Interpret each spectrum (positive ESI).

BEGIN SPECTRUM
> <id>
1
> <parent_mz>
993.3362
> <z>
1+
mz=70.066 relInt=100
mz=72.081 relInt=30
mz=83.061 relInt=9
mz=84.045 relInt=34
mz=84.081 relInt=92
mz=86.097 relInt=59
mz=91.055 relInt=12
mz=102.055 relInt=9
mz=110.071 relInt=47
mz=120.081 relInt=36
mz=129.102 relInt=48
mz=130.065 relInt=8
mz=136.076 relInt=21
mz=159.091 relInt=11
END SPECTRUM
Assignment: Small ions: 159.091 C10H11N2+, 130.065 C9H8N+, 120.081 C8H10N+, 110.071 C5H8N3+, 102.055 C4H8NO2+, 91.055 C7H7+, 86.097 C5H12N+, 84.081 C5H10N+, 84.045 C4H6NO+, 83.061 C4H7N2+, 72.081 C4H10N+, 70.066 C4H8N+. tR 5.8 min.

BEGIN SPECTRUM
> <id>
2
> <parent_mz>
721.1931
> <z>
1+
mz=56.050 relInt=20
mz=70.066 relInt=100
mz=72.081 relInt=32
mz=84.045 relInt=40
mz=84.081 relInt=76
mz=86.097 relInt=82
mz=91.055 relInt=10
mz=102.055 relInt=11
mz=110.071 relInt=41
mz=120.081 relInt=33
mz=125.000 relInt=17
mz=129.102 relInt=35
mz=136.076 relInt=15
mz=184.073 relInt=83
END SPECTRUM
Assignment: Small ions: 120.081 C8H10N+, 110.071 C5H8N3+, 102.055 C4H8NO2+, 91.055 C7H7+, 86.097 C5H12N+, 84.081 C5H10N+, 84.045 C4H6NO+, 72.081 C4H10N+, 70.066 C4H8N+, 56.050 C3H6N+. tR 5.8 min.

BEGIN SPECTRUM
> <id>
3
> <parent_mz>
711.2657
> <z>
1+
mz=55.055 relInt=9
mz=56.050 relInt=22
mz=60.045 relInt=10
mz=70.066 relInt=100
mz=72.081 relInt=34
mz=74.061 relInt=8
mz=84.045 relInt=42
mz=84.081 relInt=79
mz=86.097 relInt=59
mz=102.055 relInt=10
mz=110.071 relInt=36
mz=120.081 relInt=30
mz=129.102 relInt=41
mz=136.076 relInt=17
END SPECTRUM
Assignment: Small ions: 120.081 C8H10N+, 110.071 C5H8N3+, 102.055 C4H8NO2+, 86.097 C5H12N+, 84.081 C5H10N+, 84.045 C4H6NO+, 74.061 C3H8NO+, 72.081 C4H10N+, 70.066 C4H8N+, 60.045 C2H6NO+, 56.050 C3H6N+, 55.055 C4H7+. tR 5.9 min.

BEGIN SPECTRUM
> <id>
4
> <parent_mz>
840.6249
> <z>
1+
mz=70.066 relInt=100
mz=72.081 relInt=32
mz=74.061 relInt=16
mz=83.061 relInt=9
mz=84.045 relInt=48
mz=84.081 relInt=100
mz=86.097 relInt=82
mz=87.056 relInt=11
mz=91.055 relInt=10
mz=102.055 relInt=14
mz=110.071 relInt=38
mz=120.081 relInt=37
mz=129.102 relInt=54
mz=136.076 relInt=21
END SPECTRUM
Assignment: Small ions: 120.081 C8H10N+, 110.071 C5H8N3+, 102.055 C4H8NO2+, 91.055 C7H7+, 87.056 C3H7N2O+, 86.097 C5H12N+, 84.081 C5H10N+, 84.045 C4H6NO+, 83.061 C4H7N2+, 74.061 C3H8NO+, 72.081 C4H10N+, 70.066 C4H8N+. tR 5.9 min.

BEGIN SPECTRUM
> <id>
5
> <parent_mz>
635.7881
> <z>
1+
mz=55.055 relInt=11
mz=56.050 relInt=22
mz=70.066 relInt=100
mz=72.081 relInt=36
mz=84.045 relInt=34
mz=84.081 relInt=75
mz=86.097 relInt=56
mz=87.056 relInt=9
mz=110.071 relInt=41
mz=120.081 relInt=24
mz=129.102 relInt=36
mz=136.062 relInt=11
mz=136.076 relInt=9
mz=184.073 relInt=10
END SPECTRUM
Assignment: Small ions: 136.062 C5H6N5+, 120.081 C8H10N+, 110.071 C5H8N3+, 87.056 C3H7N2O+, 86.097 C5H12N+, 84.081 C5H10N+, 84.045 C4H6NO+, 72.081 C4H10N+, 70.066 C4H8N+, 56.050 C3H6N+, 55.055 C4H7+. tR 5.9 min.

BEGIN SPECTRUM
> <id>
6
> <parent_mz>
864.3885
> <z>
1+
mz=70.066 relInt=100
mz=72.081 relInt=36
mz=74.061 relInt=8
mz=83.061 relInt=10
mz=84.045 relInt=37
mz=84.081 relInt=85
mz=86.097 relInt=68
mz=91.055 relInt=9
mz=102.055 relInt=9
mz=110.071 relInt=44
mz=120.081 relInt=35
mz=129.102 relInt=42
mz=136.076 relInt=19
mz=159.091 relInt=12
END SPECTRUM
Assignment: Small ions: 159.091 C10H11N2+, 120.081 C8H10N+, 110.071 C5H8N3+, 102.055 C4H8NO2+, 91.055 C7H7+, 86.097 C5H12N+, 84.081 C5H10N+, 84.045 C4H6NO+, 83.061 C4H7N2+, 74.061 C3H8NO+, 72.081 C4H10N+, 70.066 C4H8N+. tR 5.9 min.

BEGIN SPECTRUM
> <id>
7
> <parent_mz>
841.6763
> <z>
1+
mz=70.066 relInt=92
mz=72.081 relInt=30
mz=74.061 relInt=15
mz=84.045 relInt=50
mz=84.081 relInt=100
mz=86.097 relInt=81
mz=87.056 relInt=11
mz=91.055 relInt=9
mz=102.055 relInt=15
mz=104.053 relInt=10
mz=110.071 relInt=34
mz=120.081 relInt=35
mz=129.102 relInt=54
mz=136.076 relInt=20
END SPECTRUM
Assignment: Small ions: 120.081 C8H10N+, 110.071 C5H8N3+, 102.055 C4H8NO2+, 91.055 C7H7+, 87.056 C3H7N2O+, 86.097 C5H12N+, 84.081 C5H10N+, 84.045 C4H6NO+, 74.061 C3H8NO+, 72.081 C4H10N+, 70.066 C4H8N+. tR 5.9 min.

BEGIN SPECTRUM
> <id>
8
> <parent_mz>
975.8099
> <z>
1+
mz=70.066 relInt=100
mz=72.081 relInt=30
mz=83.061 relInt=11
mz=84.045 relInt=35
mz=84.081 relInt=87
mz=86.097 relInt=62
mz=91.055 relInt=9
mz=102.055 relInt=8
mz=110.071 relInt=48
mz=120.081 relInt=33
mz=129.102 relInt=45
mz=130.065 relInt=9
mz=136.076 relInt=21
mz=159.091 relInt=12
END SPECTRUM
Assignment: Small ions: 159.091 C10H11N2+, 130.065 C9H8N+, 120.081 C8H10N+, 110.071 C5H8N3+, 102.055 C4H8NO2+, 91.055 C7H7+, 86.097 C5H12N+, 84.081 C5H10N+, 84.045 C4H6NO+, 83.061 C4H7N2+, 72.081 C4H10N+, 70.066 C4H8N+. tR 5.9 min.

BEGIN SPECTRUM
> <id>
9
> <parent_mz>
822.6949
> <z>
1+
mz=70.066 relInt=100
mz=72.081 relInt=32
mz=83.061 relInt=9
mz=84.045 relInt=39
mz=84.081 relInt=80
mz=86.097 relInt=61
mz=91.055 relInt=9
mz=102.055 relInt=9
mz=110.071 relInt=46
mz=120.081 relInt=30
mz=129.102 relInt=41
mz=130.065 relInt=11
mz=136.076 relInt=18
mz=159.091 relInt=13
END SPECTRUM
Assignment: Small ions: 159.091 C10H11N2+, 130.065 C9H8N+, 120.081 C8H10N+, 110.071 C5H8N3+, 102.055 C4H8NO2+, 91.055 C7H7+, 86.097 C5H12N+, 84.081 C5H10N+, 84.045 C4H6NO+, 83.061 C4H7N2+, 72.081 C4H10N+, 70.066 C4H8N+. tR 5.9 min.

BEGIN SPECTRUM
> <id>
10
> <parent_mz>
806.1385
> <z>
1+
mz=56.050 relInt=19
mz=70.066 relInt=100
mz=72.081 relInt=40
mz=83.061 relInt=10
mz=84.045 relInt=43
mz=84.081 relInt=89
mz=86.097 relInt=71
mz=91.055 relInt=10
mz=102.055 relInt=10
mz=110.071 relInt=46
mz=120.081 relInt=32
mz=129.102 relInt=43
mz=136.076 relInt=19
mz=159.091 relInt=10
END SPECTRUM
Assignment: Small ions: 159.091 C10H11N2+, 120.081 C8H10N+, 110.071 C5H8N3+, 102.055 C4H8NO2+, 91.055 C7H7+, 86.097 C5H12N+, 84.081 C5H10N+, 84.045 C4H6NO+, 83.061 C4H7N2+, 72.081 C4H10N+, 70.066 C4H8N+, 56.050 C3H6N+. tR 6.0 min.

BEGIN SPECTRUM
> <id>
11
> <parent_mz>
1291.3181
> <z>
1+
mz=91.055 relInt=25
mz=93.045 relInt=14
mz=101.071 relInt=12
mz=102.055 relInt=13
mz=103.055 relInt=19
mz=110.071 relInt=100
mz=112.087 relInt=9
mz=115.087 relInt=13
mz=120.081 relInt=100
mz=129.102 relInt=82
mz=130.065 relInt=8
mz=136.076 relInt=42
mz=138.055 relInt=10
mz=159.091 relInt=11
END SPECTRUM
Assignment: Small ions: 159.091 C10H11N2+, 138.055 C7H8NO2+, 130.065 C9H8N+, 120.081 C8H10N+, 115.087 C5H11N2O+, 112.087 C5H10N3+, 110.071 C5H8N3+, 103.055 C8H7+, 102.055 C4H8NO2+, 101.071 C4H9N2O+, 93.045 C5H5N2+, 91.055 C7H7+. tR 6.0 min.

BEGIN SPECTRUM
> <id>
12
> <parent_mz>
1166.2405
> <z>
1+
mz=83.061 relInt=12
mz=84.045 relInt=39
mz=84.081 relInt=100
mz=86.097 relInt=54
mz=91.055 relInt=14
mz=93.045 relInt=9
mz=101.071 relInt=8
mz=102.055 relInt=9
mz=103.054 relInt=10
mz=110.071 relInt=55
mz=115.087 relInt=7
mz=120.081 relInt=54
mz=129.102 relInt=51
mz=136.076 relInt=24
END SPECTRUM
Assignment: Small ions: 120.081 C8H10N+, 115.087 C5H11N2O+, 110.071 C5H8N3+, 103.054 C8H7+, 102.055 C4H8NO2+, 101.071 C4H9N2O+, 93.045 C5H5N2+, 91.055 C7H7+, 86.097 C5H12N+, 84.081 C5H10N+, 84.045 C4H6NO+, 83.061 C4H7N2+. tR 6.0 min.

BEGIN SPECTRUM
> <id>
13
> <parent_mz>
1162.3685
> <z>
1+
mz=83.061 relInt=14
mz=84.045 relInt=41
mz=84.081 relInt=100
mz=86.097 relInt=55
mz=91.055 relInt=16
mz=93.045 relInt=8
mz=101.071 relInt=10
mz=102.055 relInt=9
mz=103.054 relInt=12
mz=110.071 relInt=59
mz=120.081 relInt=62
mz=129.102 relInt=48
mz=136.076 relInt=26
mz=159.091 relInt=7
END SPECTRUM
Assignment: Small ions: 159.091 C10H11N2+, 120.081 C8H10N+, 110.071 C5H8N3+, 103.054 C8H7+, 102.055 C4H8NO2+, 101.071 C4H9N2O+, 93.045 C5H5N2+, 91.055 C7H7+, 86.097 C5H12N+, 84.081 C5H10N+, 84.045 C4H6NO+, 83.061 C4H7N2+. tR 6.0 min.

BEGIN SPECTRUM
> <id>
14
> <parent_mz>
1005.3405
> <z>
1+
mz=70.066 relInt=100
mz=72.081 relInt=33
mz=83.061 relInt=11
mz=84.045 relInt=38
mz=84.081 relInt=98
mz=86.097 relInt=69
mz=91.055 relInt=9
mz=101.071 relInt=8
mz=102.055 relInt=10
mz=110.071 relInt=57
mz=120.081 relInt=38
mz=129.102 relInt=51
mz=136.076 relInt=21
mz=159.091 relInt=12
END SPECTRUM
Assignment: Small ions: 159.091 C10H11N2+, 120.081 C8H10N+, 110.071 C5H8N3+, 102.055 C4H8NO2+, 101.071 C4H9N2O+, 91.055 C7H7+, 86.097 C5H12N+, 84.081 C5H10N+, 84.045 C4H6NO+, 83.061 C4H7N2+, 72.081 C4H10N+, 70.066 C4H8N+. tR 6.0 min.

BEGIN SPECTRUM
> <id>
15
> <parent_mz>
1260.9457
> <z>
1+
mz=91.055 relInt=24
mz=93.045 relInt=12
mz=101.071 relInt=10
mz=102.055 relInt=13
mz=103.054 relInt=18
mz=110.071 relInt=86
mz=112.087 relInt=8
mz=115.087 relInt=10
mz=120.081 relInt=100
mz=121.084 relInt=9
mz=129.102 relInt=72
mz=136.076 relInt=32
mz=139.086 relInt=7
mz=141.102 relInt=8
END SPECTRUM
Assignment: Small ions: 120.081 C8H10N+, 115.087 C5H11N2O+, 112.087 C5H10N3+, 110.071 C5H8N3+, 103.054 C8H7+, 102.055 C4H8NO2+, 101.071 C4H9N2O+, 93.045 C5H5N2+, 91.055 C7H7+. tR 6.0 min.

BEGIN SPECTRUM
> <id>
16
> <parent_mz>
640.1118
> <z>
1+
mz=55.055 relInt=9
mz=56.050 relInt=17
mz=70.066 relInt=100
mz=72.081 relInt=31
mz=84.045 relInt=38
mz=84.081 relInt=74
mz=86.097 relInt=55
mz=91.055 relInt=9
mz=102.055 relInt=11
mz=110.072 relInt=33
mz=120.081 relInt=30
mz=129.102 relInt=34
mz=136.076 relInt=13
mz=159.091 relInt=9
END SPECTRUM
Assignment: Small ions: 120.081 C8H10N+, 110.072 C5H8N3+, 102.055 C4H8NO2+, 91.055 C7H7+, 86.097 C5H12N+, 84.081 C5H10N+, 84.045 C4H6NO+, 72.081 C4H10N+, 70.066 C4H8N+, 56.050 C3H6N+, 55.055 C4H7+. tR 6.0 min.

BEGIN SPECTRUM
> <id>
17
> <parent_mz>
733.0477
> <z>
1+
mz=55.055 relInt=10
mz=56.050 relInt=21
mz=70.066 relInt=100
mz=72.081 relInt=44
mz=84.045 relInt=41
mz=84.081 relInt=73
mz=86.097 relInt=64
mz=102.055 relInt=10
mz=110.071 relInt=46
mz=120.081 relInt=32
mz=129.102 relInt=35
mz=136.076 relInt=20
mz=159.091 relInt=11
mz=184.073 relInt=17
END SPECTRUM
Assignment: Small ions: 159.091 C10H11N2+, 120.081 C8H10N+, 110.071 C5H8N3+, 102.055 C4H8NO2+, 86.097 C5H12N+, 84.081 C5H10N+, 84.045 C4H6NO+, 72.081 C4H10N+, 70.066 C4H8N+, 56.050 C3H6N+, 55.055 C4H7+. tR 6.0 min.

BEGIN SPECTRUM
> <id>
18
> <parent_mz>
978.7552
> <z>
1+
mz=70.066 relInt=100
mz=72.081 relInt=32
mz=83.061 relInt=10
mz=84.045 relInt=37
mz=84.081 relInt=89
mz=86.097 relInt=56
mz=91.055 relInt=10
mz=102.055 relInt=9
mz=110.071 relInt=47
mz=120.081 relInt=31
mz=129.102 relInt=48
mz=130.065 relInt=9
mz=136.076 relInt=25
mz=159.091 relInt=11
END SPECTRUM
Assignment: Small ions: 159.091 C10H11N2+, 130.065 C9H8N+, 120.081 C8H10N+, 110.071 C5H8N3+, 102.055 C4H8NO2+, 91.055 C7H7+, 86.097 C5H12N+, 84.081 C5H10N+, 84.045 C4H6NO+, 83.061 C4H7N2+, 72.081 C4H10N+, 70.066 C4H8N+. tR 6.0 min.

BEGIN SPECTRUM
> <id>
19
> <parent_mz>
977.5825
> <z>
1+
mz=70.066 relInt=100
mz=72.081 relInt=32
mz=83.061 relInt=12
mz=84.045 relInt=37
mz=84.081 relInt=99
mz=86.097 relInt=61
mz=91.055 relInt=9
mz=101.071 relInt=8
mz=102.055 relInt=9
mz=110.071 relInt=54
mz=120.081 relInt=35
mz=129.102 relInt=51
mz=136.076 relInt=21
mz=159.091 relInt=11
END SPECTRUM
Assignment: Small ions: 159.091 C10H11N2+, 120.081 C8H10N+, 110.071 C5H8N3+, 102.055 C4H8NO2+, 101.071 C4H9N2O+, 91.055 C7H7+, 86.097 C5H12N+, 84.081 C5H10N+, 84.045 C4H6NO+, 83.061 C4H7N2+, 72.081 C4H10N+, 70.066 C4H8N+. tR 6.0 min.

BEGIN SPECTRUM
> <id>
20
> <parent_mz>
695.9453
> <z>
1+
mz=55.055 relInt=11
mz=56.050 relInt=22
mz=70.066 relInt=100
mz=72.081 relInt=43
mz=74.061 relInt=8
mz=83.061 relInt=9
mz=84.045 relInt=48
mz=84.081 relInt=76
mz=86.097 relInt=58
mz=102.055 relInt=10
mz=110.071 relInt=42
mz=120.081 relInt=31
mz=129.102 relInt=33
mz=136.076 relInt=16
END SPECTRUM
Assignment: Small ions: 120.081 C8H10N+, 110.071 C5H8N3+, 102.055 C4H8NO2+, 86.097 C5H12N+, 84.081 C5H10N+, 84.045 C4H6NO+, 83.061 C4H7N2+, 74.061 C3H8NO+, 72.081 C4H10N+, 70.066 C4H8N+, 56.050 C3H6N+, 55.055 C4H7+. tR 6.0 min.

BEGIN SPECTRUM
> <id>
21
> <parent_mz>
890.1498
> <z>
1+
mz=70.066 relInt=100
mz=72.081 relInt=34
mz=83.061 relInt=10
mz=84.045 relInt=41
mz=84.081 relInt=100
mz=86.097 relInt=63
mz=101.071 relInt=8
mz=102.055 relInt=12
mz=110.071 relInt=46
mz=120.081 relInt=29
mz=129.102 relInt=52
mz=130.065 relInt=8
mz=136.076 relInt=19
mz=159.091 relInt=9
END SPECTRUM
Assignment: Small ions: 159.091 C10H11N2+, 130.065 C9H8N+, 120.081 C8H10N+, 110.071 C5H8N3+, 102.055 C4H8NO2+, 101.071 C4H9N2O+, 86.097 C5H12N+, 84.081 C5H10N+, 84.045 C4H6NO+, 83.061 C4H7N2+, 72.081 C4H10N+, 70.066 C4H8N+. tR 6.1 min.

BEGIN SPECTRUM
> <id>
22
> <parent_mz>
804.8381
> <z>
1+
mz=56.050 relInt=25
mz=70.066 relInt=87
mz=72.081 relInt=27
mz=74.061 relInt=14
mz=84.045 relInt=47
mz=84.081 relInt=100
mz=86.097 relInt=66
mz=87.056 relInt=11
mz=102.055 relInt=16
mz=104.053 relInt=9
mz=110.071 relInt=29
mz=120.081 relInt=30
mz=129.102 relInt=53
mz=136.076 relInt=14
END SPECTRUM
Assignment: Small ions: 120.081 C8H10N+, 110.071 C5H8N3+, 102.055 C4H8NO2+, 87.056 C3H7N2O+, 86.097 C5H12N+, 84.081 C5H10N+, 84.045 C4H6NO+, 74.061 C3H8NO+, 72.081 C4H10N+, 70.066 C4H8N+, 56.050 C3H6N+. tR 6.1 min.

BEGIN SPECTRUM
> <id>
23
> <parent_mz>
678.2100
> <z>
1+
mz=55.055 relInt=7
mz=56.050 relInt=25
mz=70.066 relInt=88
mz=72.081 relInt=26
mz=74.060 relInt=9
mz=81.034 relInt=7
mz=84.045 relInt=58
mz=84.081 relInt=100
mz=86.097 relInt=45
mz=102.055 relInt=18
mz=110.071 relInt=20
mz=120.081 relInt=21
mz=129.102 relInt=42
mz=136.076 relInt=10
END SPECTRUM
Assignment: Small ions: 120.081 C8H10N+, 110.071 C5H8N3+, 102.055 C4H8NO2+, 86.097 C5H12N+, 84.081 C5H10N+, 84.045 C4H6NO+, 81.034 C5H5O+, 74.060 C3H8NO+, 72.081 C4H10N+, 70.066 C4H8N+, 56.050 C3H6N+, 55.055 C4H7+. tR 6.1 min.

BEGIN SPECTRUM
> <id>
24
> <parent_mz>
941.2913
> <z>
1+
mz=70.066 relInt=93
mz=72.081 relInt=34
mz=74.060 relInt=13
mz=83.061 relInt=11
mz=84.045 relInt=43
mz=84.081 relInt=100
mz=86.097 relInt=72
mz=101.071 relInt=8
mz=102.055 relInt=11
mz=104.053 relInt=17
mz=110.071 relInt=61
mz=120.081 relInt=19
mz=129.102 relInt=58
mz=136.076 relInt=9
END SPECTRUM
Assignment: Small ions: 136.076 C8H10NO+, 120.081 C8H10N+, 110.071 C5H8N3+, 102.055 C4H8NO2+, 101.071 C4H9N2O+, 86.097 C5H12N+, 84.081 C5H10N+, 84.045 C4H6NO+, 83.061 C4H7N2+, 74.060 C3H8NO+, 72.081 C4H10N+, 70.066 C4H8N+. tR 6.2 min.

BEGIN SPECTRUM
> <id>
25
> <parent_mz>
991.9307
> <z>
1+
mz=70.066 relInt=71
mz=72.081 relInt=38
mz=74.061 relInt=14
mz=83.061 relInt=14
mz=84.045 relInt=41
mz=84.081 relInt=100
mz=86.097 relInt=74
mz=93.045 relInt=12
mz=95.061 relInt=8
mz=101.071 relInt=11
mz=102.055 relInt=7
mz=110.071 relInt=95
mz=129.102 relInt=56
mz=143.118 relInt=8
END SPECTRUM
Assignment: Small ions: 110.071 C5H8N3+, 102.055 C4H8NO2+, 101.071 C4H9N2O+, 95.061 C5H7N2+, 93.045 C5H5N2+, 86.097 C5H12N+, 84.081 C5H10N+, 84.045 C4H6NO+, 83.061 C4H7N2+, 74.061 C3H8NO+, 72.081 C4H10N+, 70.066 C4H8N+. tR 6.3 min.

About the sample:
Species: Mus musculus
Acquired on: Q Exactive Plus
Study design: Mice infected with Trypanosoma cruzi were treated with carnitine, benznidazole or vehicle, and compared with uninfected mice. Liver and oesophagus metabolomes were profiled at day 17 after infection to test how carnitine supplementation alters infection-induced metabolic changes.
Material: oesophagus
Method: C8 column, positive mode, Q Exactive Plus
Treatment: infected, carnitine
Time: 17 days after infection
Strain: C3H/HeJ
Health: acute Chagas disease
Dataset: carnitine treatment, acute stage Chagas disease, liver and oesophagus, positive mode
